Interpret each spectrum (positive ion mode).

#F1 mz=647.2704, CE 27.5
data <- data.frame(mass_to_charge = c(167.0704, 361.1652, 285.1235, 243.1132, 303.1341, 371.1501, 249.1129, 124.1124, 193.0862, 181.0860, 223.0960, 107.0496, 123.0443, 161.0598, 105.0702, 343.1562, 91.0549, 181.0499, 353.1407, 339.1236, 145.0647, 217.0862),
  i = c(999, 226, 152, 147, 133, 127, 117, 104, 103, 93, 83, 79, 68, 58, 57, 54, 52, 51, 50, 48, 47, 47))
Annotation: Best ion formula, uncertain: C33H43O13+.
Assigned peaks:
  91.0549: C7H7+
  105.0702: C8H9+
  107.0496: C7H7O+
  123.0443: C7H7O2+
  145.0647: C10H9O+
  161.0598: C10H9O2+
  167.0704: C9H11O3+
  181.0499: C9H9O4+
  181.0860: C10H13O3+
  193.0862: C11H13O3+
  217.0862: C13H13O3+
  223.0960: C12H15O4+
  249.1129: C14H17O4+
  339.1236: C20H19O5+
  361.1652: C20H25O6+
  371.1501: C21H23O6+

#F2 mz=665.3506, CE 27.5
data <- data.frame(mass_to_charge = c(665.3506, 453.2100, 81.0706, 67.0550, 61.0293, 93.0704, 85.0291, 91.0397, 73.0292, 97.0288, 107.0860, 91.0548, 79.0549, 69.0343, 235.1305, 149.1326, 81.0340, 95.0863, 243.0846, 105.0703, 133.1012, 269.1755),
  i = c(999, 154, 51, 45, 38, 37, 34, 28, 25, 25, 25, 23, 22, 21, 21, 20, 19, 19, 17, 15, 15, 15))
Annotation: C33H54NaO12+; most likely C33H54O12 as [M+Na]+. No structure assigned.
Assigned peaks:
  61.0293: C2H5O2+
  67.0550: C5H7+
  69.0343: C4H5O+
  73.0292: C3H5O2+
  79.0549: C6H7+
  81.0340: C5H5O+
  81.0706: C6H9+
  85.0291: C4H5O2+
  91.0397: C3H7O3+
  91.0548: C7H7+
  93.0704: C7H9+
  95.0863: C7H11+
  97.0288: C5H5O2+
  105.0703: C8H9+
  107.0860: C8H11+
  133.1012: C10H13+
  149.1326: C11H17+
  235.1305: C12H20NaO3+
  243.0846: C9H16NaO6+
  269.1755: C15H25O4+
  453.2100: C21H34NaO9+
  665.3506: C33H54NaO12+ precursor

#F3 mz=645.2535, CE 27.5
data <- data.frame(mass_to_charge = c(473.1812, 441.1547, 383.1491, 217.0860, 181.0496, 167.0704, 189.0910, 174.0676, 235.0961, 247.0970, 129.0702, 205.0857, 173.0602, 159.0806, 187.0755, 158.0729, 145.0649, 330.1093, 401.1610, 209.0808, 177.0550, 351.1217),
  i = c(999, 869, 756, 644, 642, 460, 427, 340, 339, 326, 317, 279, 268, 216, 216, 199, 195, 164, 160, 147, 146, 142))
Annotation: Tentatively COc1cc(C(O)C(CO)Oc2c(OC)cc(C3OCC4C(c5cc(OC)c(O)c(OC)c5)OCC34)cc2OC)cc(OC)c1O or a related isomer (C33H40O13, [M+H]+).
Assigned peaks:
  129.0702: C10H9+
  145.0649: C10H9O+
  158.0729: C11H10O+•
  159.0806: C11H11O+
  167.0704: C9H11O3+
  173.0602: C11H9O2+
  174.0676: C11H10O2+•
  177.0550: C10H9O3+
  181.0496: C9H9O4+
  187.0755: C12H11O2+
  189.0910: C12H13O2+
  205.0857: C12H13O3+
  209.0808: C11H13O4+
  217.0860: C13H13O3+
  235.0961: C13H15O4+
  247.0970: C14H15O4+
  383.1491: C22H23O6+
  401.1610: C22H25O7+
  441.1547: C24H25O8+
  473.1812: C25H29O9+ (C8H12O4 lost)
Possible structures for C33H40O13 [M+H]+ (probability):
  0.09 COc1cc(C2OCC3C(c4cc(OC)c(OC(CO)C(O)c5ccc(OC)c(O)c5OC)c(OC)c4)OCC23)cc(OC)c1O
  0.08 COc1cc(C(O)C(CO)Oc2c(OC)cc(C3OCC4C(c5cc(OC)c(O)c(OC)c5)OCC34)cc2OC)cc(OC)c1O
  0.83 not listed

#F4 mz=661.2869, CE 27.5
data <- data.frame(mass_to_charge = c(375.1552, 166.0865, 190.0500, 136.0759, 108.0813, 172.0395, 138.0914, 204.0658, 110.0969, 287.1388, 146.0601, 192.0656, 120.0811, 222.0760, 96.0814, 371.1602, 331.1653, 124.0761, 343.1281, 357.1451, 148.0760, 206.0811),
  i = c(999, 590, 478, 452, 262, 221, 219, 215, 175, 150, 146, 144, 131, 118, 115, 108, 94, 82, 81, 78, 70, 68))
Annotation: Best ion formula, uncertain: C35H41N4O9+. Class: Tetrapyrroles and derivatives.
Assigned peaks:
  96.0814: C6H10N+
  108.0813: C7H10N+
  110.0969: C7H12N+
  120.0811: C8H10N+
  124.0761: C7H10NO+
  136.0759: C8H10NO+
  138.0914: C8H12NO+
  146.0601: C9H8NO+
  148.0760: C9H10NO+
  166.0865: C9H12NO2+
  172.0395: C10H6NO2+
  190.0500: C10H8NO3+
  192.0656: C10H10NO3+
  204.0658: C11H10NO3+
  206.0811: C11H12NO3+
  222.0760: C11H12NO4+
  287.1388: C16H19N2O3+
  331.1653: C18H23N2O4+
  357.1451: C19H21N2O5+
  371.1602: C20H23N2O5+
  375.1552: C19H23N2O6+

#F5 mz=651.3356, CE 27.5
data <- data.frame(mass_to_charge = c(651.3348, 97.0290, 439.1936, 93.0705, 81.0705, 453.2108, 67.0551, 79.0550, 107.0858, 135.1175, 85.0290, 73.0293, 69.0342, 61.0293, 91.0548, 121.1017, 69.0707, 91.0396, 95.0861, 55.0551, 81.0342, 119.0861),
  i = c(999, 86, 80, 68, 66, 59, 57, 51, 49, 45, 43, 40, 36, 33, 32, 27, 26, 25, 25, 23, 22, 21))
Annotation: C32H52NaO12+; most likely C32H52O12 as [M+Na]+. No structure assigned.
Assigned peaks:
  55.0551: C4H7+
  61.0293: C2H5O2+
  67.0551: C5H7+
  69.0342: C4H5O+
  69.0707: C5H9+
  73.0293: C3H5O2+
  79.0550: C6H7+
  81.0342: C5H5O+
  81.0705: C6H9+
  85.0290: C4H5O2+
  91.0396: C3H7O3+
  91.0548: C7H7+
  93.0705: C7H9+
  95.0861: C7H11+
  97.0290: C5H5O2+
  107.0858: C8H11+
  119.0861: C9H11+
  121.1017: C9H13+
  135.1175: C10H15+
  439.1936: C20H32NaO9+
  453.2108: C21H34NaO9+ (C11H18O3 lost)
  651.3348: C32H52NaO12+ precursor

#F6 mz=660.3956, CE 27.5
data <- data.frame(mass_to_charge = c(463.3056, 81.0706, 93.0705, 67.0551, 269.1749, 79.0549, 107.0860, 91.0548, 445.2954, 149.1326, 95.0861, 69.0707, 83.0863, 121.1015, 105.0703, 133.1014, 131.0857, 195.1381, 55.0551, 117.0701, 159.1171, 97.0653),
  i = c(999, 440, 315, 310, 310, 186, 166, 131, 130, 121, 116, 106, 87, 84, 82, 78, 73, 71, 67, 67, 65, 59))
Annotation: C33H58NO12+; most likely C33H54O12 as [M+NH4]+. No structure assigned.
Assigned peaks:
  55.0551: C4H7+
  67.0551: C5H7+
  69.0707: C5H9+
  79.0549: C6H7+
  81.0706: C6H9+
  83.0863: C6H11+
  91.0548: C7H7+
  93.0705: C7H9+
  95.0861: C7H11+
  97.0653: C6H9O+
  105.0703: C8H9+
  107.0860: C8H11+
  117.0701: C9H9+
  121.1015: C9H13+
  131.0857: C10H11+
  133.1014: C10H13+
  149.1326: C11H17+
  159.1171: C12H15+
  195.1381: C12H19O2+
  269.1749: C15H25O4+
  463.3056: C27H43O6+ (C6H15NO6 lost)

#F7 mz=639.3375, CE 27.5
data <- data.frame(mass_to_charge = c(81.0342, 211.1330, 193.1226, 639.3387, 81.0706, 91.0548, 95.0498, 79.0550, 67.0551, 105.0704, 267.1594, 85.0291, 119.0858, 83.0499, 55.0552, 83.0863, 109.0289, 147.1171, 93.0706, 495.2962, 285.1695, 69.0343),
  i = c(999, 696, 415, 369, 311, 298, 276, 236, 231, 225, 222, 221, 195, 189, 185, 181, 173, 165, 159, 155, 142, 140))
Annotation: Best ion formula, uncertain: C33H51O12+.
Assigned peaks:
  55.0552: C4H7+
  67.0551: C5H7+
  69.0343: C4H5O+
  79.0550: C6H7+
  81.0342: C5H5O+
  81.0706: C6H9+
  83.0499: C5H7O+
  83.0863: C6H11+
  85.0291: C4H5O2+
  91.0548: C7H7+
  93.0706: C7H9+
  95.0498: C6H7O+
  105.0704: C8H9+
  109.0289: C6H5O2+
  119.0858: C9H11+
  147.1171: C11H15+
  193.1226: C12H17O2+
  211.1330: C12H19O3+
  267.1594: C15H23O4+
  285.1695: C15H25O5+
  495.2962: C27H43O8+ (C6H8O4 lost)
  639.3387: C33H51O12+ precursor

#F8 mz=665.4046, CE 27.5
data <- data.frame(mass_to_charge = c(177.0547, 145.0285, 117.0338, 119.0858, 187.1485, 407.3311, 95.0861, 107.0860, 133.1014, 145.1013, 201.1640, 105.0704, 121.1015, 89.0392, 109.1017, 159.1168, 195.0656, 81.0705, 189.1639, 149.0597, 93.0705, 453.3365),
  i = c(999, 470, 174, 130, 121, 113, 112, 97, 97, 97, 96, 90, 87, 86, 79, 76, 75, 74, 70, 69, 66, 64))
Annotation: C40H57O8+; most likely C40H56O8 as [M+H]+. No structure assigned.
Assigned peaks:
  81.0705: C6H9+
  89.0392: C7H5+
  93.0705: C7H9+
  95.0861: C7H11+
  105.0704: C8H9+
  107.0860: C8H11+
  109.1017: C8H13+
  117.0338: C8H5O+
  119.0858: C9H11+
  121.1015: C9H13+
  133.1014: C10H13+
  145.0285: C9H5O2+
  145.1013: C11H13+
  149.0597: C9H9O2+
  159.1168: C12H15+
  177.0547: C10H9O3+
  187.1485: C14H19+
  189.1639: C14H21+
  195.0656: C10H11O4+
  201.1640: C15H21+
  407.3311: C29H43O+
  453.3365: C30H45O3+
Possible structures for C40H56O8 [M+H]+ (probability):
  0.14 3-O-trans-Feruloyleuscaphic acid, COc1cc(C=CC(=O)OC2C(O)CC3(C)C(CCC4(C)C3CC=C3C5C(C(=O)O)(CCC(C)C5(C)O)CCC34C)C2(C)C)ccc1O
  0.03 COc1cc(C=CC(=O)OCC2(C)C(O)C(O)CC3(C)C2CCC2(C)C3CC=C3C4CC(C)(C)CCC4(C(=O)O)CCC32C)ccc1O (in silico)
  0.83 not listed

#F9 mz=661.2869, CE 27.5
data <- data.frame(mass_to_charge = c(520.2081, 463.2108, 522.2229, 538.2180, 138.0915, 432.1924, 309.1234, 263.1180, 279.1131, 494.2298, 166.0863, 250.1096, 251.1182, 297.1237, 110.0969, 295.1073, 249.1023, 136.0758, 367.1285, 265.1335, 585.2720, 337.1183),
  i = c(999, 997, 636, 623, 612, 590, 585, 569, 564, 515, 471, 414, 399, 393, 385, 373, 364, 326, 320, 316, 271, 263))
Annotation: Fragments with one fitting formula: 138.0915 C8H12NO+, 136.0758 C8H10NO+, 110.0969 C7H12N+. Formula: undetermined. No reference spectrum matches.

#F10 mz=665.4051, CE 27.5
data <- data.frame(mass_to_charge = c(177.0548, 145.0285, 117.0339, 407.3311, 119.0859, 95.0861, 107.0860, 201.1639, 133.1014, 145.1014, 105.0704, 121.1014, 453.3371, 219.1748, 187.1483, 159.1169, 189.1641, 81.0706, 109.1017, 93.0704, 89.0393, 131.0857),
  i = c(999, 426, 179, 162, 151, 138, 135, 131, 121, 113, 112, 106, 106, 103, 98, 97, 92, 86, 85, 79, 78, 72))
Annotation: C40H57O8+; most likely C40H56O8 as [M+H]+. No structure assigned.
Assigned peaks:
  81.0706: C6H9+
  89.0393: C7H5+
  93.0704: C7H9+
  95.0861: C7H11+
  105.0704: C8H9+
  107.0860: C8H11+
  109.1017: C8H13+
  117.0339: C8H5O+
  119.0859: C9H11+
  121.1014: C9H13+
  131.0857: C10H11+
  133.1014: C10H13+
  145.0285: C9H5O2+
  145.1014: C11H13+
  159.1169: C12H15+
  177.0548: C10H9O3+
  187.1483: C14H19+
  189.1641: C14H21+
  201.1639: C15H21+
  219.1748: C15H23O+
  407.3311: C29H43O+
  453.3371: C30H45O3+
Possible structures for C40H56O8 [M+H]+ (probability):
  0.14 3-O-trans-Feruloyleuscaphic acid, COc1cc(C=CC(=O)OC2C(O)CC3(C)C(CCC4(C)C3CC=C3C5C(C(=O)O)(CCC(C)C5(C)O)CCC34C)C2(C)C)ccc1O
  0.03 COc1cc(C=CC(=O)OCC2(C)C(O)C(O)CC3(C)C2CCC2(C)C3CC=C3C4CC(C)(C)CCC4(C(=O)O)CCC32C)ccc1O (in silico)
  0.83 not listed

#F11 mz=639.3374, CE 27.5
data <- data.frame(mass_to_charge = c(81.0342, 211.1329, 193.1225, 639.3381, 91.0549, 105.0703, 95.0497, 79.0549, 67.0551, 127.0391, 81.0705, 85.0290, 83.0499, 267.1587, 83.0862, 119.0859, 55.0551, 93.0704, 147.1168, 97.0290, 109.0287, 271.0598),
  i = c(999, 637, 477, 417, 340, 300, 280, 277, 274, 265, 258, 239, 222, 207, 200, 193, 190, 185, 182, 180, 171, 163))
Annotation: Best ion formula, uncertain: C33H51O12+.
Assigned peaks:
  55.0551: C4H7+
  67.0551: C5H7+
  79.0549: C6H7+
  81.0342: C5H5O+
  81.0705: C6H9+
  83.0499: C5H7O+
  83.0862: C6H11+
  85.0290: C4H5O2+
  91.0549: C7H7+
  93.0704: C7H9+
  95.0497: C6H7O+
  97.0290: C5H5O2+
  105.0703: C8H9+
  109.0287: C6H5O2+
  119.0859: C9H11+
  127.0391: C6H7O3+
  147.1168: C11H15+
  193.1225: C12H17O2+
  211.1329: C12H19O3+
  267.1587: C15H23O4+
  271.0598: C15H11O5+
  639.3381: C33H51O12+ precursor

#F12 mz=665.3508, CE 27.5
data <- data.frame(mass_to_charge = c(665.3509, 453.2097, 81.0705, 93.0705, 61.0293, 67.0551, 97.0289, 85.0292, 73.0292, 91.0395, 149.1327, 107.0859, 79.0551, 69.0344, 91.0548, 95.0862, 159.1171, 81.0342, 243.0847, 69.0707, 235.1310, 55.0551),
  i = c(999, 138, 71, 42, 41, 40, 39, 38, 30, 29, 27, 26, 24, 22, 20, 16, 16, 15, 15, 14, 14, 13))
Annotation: C33H54NaO12+; most likely C33H54O12 as [M+Na]+. No structure assigned.
Assigned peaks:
  55.0551: C4H7+
  61.0293: C2H5O2+
  67.0551: C5H7+
  69.0344: C4H5O+
  69.0707: C5H9+
  73.0292: C3H5O2+
  79.0551: C6H7+
  81.0342: C5H5O+
  81.0705: C6H9+
  85.0292: C4H5O2+
  91.0395: C3H7O3+
  91.0548: C7H7+
  93.0705: C7H9+
  95.0862: C7H11+
  97.0289: C5H5O2+
  107.0859: C8H11+
  149.1327: C11H17+
  159.1171: C12H15+
  235.1310: C12H20NaO3+
  243.0847: C9H16NaO6+
  453.2097: C21H34NaO9+
  665.3509: C33H54NaO12+ precursor

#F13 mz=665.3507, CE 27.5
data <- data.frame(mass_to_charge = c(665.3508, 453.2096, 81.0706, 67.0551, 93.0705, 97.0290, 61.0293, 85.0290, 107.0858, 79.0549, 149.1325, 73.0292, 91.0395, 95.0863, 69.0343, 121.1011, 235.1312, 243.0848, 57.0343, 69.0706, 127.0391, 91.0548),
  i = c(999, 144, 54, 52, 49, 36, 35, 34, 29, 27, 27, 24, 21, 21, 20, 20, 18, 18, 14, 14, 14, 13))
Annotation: C33H54NaO12+; most likely C33H54O12 as [M+Na]+. No structure assigned.
Assigned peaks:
  57.0343: C3H5O+
  61.0293: C2H5O2+
  67.0551: C5H7+
  69.0343: C4H5O+
  69.0706: C5H9+
  73.0292: C3H5O2+
  79.0549: C6H7+
  81.0706: C6H9+
  85.0290: C4H5O2+
  91.0395: C3H7O3+
  91.0548: C7H7+
  93.0705: C7H9+
  95.0863: C7H11+
  97.0290: C5H5O2+
  107.0858: C8H11+
  121.1011: C9H13+
  127.0391: C6H7O3+
  149.1325: C11H17+
  235.1312: C12H20NaO3+
  243.0848: C9H16NaO6+
  453.2096: C21H34NaO9+
  665.3508: C33H54NaO12+ precursor

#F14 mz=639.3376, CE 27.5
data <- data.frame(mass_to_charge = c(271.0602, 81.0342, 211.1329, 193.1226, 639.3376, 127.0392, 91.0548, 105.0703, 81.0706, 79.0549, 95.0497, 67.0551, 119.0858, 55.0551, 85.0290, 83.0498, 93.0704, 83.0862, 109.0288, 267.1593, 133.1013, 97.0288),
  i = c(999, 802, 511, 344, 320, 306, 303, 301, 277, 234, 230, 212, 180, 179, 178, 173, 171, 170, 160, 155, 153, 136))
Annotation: Best ion formula, uncertain: C33H51O12+.
Assigned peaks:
  55.0551: C4H7+
  67.0551: C5H7+
  79.0549: C6H7+
  81.0342: C5H5O+
  81.0706: C6H9+
  83.0498: C5H7O+
  83.0862: C6H11+
  85.0290: C4H5O2+
  91.0548: C7H7+
  93.0704: C7H9+
  95.0497: C6H7O+
  97.0288: C5H5O2+
  105.0703: C8H9+
  109.0288: C6H5O2+
  119.0858: C9H11+
  127.0392: C6H7O3+
  133.1013: C10H13+
  193.1226: C12H17O2+
  211.1329: C12H19O3+
  267.1593: C15H23O4+
  271.0602: C15H11O5+
  639.3376: C33H51O12+ precursor

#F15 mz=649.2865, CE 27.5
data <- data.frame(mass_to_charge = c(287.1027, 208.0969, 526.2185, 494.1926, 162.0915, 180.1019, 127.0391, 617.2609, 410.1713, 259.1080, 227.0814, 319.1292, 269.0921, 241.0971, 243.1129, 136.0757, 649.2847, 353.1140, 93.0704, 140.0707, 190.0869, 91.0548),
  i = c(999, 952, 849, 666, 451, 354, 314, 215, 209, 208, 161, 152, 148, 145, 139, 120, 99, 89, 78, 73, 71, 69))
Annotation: Precursor loses CH4O to 617.2609. Fragments with one fitting formula: 140.0707 C7H10NO2+, 136.0757 C8H10NO+, 127.0391 C6H7O3+, 93.0704 C7H9+, 91.0548 C7H7+. Formula: undetermined. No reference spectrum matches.

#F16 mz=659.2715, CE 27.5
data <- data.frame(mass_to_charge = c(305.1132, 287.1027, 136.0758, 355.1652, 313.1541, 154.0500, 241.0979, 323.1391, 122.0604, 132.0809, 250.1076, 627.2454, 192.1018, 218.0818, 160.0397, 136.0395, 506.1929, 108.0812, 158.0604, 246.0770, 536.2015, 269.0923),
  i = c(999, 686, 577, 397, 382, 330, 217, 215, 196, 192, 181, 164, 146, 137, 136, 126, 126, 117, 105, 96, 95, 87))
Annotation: Precursor loses CH4O to 627.2454. Fragments with one fitting formula: 154.0500 C7H8NO3+, 136.0758 C8H10NO+, 132.0809 C9H10N+, 122.0604 C7H8NO+, 108.0812 C7H10N+. Candidate ion formulas, none certain: C35H39N4O9+ (score 0.29, explains 94%). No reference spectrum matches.

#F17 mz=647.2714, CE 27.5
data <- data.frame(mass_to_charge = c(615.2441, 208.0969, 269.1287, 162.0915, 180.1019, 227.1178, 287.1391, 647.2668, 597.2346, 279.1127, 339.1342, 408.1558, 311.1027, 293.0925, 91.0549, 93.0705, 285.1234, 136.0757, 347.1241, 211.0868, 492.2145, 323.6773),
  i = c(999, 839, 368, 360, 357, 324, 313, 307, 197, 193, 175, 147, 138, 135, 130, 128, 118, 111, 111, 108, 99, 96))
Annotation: Fragments with one fitting formula: 136.0757 C8H10NO+, 93.0705 C7H9+. Formula: undetermined. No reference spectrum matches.

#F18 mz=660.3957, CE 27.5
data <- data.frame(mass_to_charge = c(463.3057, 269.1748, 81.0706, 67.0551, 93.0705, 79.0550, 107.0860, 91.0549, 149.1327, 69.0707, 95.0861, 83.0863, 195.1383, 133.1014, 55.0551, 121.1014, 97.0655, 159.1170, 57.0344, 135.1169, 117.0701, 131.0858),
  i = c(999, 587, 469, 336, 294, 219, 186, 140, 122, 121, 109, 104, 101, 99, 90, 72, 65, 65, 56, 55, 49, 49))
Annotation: C33H58NO12+; most likely C33H54O12 as [M+NH4]+. No structure assigned.
Assigned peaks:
  55.0551: C4H7+
  57.0344: C3H5O+
  67.0551: C5H7+
  69.0707: C5H9+
  79.0550: C6H7+
  81.0706: C6H9+
  83.0863: C6H11+
  91.0549: C7H7+
  93.0705: C7H9+
  95.0861: C7H11+
  97.0655: C6H9O+
  107.0860: C8H11+
  117.0701: C9H9+
  121.1014: C9H13+
  131.0858: C10H11+
  133.1014: C10H13+
  135.1169: C10H15+
  149.1327: C11H17+
  159.1170: C12H15+
  195.1383: C12H19O2+
  269.1748: C15H25O4+
  463.3057: C27H43O6+ (C6H15NO6 lost)

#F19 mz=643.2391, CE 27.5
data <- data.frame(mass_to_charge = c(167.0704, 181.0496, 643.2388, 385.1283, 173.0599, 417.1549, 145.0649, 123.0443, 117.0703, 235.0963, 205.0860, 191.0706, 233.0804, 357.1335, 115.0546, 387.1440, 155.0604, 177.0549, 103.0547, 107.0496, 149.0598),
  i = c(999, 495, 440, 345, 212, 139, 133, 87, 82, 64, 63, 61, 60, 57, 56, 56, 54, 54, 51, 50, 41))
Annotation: C33H39O13+; most likely C33H38O13 as [M+H]+. No structure assigned.
Assigned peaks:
  103.0547: C8H7+
  107.0496: C7H7O+
  115.0546: C9H7+
  117.0703: C9H9+
  123.0443: C7H7O2+
  145.0649: C10H9O+
  149.0598: C9H9O2+
  167.0704: C9H11O3+
  173.0599: C11H9O2+
  177.0549: C10H9O3+
  181.0496: C9H9O4+
  191.0706: C11H11O3+
  205.0860: C12H13O3+
  233.0804: C13H13O4+
  235.0963: C13H15O4+
  357.1335: C20H21O6+
  385.1283: C21H21O7+
  387.1440: C21H23O7+
  417.1549: C22H25O8+
  643.2388: C33H39O13+ precursor

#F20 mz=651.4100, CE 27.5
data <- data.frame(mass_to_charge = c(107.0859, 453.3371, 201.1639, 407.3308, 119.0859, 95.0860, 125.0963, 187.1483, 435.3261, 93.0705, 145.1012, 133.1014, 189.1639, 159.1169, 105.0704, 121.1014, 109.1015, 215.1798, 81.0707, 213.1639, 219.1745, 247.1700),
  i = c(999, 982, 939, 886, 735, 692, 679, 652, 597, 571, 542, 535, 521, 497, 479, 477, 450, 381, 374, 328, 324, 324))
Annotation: [M+H]+ of C36H58O10; probably Arjunglucoside II, CC1(C)CCC2(C(=O)OC3OC(CO)C(O)C(O)C3O)CCC3(C)C(=CCC4C5(C)CC(O)C(O)C(C)(CO)C5CCC43C)C2C1 or a near isomer. Class: Prenol lipids.
Assigned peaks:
  81.0707: C6H9+
  93.0705: C7H9+
  95.0860: C7H11+
  105.0704: C8H9+
  107.0859: C8H11+
  109.1015: C8H13+
  119.0859: C9H11+
  121.1014: C9H13+
  125.0963: C8H13O+
  133.1014: C10H13+
  145.1012: C11H13+
  159.1169: C12H15+
  187.1483: C14H19+
  189.1639: C14H21+
  201.1639: C15H21+
  213.1639: C16H21+
  215.1798: C16H23+
  219.1745: C15H23O+
  247.1700: C16H23O2+
  407.3308: C29H43O+
  453.3371: C30H45O3+ (C6H14O7 lost)

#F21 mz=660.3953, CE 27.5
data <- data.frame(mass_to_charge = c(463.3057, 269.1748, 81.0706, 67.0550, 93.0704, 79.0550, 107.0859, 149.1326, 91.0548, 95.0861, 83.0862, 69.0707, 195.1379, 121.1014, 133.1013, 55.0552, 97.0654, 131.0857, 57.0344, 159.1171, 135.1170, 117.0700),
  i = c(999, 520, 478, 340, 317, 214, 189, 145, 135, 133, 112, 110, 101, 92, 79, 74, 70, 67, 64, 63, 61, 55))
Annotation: C33H58NO12+; most likely C33H54O12 as [M+NH4]+. No structure assigned.
Assigned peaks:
  55.0552: C4H7+
  57.0344: C3H5O+
  67.0550: C5H7+
  69.0707: C5H9+
  79.0550: C6H7+
  81.0706: C6H9+
  83.0862: C6H11+
  91.0548: C7H7+
  93.0704: C7H9+
  95.0861: C7H11+
  97.0654: C6H9O+
  107.0859: C8H11+
  117.0700: C9H9+
  121.1014: C9H13+
  131.0857: C10H11+
  133.1013: C10H13+
  135.1170: C10H15+
  149.1326: C11H17+
  159.1171: C12H15+
  195.1379: C12H19O2+
  269.1748: C15H25O4+
  463.3057: C27H43O6+ (C6H15NO6 lost)

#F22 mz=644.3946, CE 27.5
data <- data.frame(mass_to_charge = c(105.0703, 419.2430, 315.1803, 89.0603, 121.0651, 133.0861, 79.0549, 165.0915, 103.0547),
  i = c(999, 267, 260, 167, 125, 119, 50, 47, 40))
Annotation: Fragments with one fitting formula: 133.0861 C6H13O3+, 121.0651 C8H9O+, 105.0703 C8H9+. Formula: undetermined. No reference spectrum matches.

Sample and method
Study organism: Punica granatum
Mass spectrometer: Q Exactive
Project: Reference metabolome of Punica granatum, several tissues, redundant spectra removed
